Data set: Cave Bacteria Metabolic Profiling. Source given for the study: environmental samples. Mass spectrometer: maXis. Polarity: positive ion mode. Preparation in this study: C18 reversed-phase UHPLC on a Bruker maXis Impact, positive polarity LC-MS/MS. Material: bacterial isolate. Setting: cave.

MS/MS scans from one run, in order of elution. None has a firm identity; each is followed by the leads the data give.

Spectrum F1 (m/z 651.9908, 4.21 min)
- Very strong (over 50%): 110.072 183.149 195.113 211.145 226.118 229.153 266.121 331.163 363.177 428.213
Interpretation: No confident formula. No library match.

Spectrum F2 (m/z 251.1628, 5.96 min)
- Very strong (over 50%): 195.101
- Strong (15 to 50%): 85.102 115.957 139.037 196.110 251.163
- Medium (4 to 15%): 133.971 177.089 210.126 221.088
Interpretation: Mass differences fit C4H8 to 195.101. Tentative formulas, best first: C15H23O3+ 0.84. The first would be C15H22O3 as [M+H]+. Under C15H23O3+: assigned ions: 195.101 C11H15O3+, 177.089 C11H13O2+, 139.037 C7H7O3+, 85.102 C6H13+. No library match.

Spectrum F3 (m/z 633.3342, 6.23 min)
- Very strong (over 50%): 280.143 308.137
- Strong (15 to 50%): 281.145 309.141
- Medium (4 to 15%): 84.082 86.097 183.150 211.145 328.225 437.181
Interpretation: By mass alone: 86.097 C5H12N+, 84.082 C5H10N+. No confident formula. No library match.

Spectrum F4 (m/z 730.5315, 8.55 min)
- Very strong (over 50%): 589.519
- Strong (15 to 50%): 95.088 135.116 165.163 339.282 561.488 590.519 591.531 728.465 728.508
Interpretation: Best ion formula, uncertain: C40H77NO8P+.
Annotated peaks: 135.116 = C10H15+; 165.163 = C12H21+; 561.488 = C36H65O4+ loss of C4H12NO4P; 589.519 = C38H69O4+ loss of C2H8NO4P

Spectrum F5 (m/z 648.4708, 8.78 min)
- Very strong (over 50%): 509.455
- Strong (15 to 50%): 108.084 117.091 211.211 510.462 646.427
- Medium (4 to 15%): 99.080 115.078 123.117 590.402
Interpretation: No confident formula. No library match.

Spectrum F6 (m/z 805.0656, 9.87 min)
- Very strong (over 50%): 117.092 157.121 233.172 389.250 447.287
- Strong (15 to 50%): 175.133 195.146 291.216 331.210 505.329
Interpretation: No confident formula. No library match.

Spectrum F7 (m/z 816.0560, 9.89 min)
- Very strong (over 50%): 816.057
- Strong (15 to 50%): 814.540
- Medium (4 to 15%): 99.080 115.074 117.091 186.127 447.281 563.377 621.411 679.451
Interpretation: No confident formula. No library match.
